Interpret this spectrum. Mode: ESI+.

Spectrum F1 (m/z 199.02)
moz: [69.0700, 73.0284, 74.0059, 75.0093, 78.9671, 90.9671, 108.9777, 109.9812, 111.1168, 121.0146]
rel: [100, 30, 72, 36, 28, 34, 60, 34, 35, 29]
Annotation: By mass alone: 73.0284 C3H5O2+. Retention time: 14.2 min.

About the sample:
Mass spectrometer: Q Exactive
Method: MS/MS fragmentation, positive mode
Run type: standard
Material: metabolite standard mixture 3 (sugars, organic acids, phosphates, nucleotides)
Title: Glasgow Polyomics Metabolite Standards (mainly amino acid, sugar, nucleotide, and TCA cycle metabolism) measured with pHILIC and HILIC gradients
Repository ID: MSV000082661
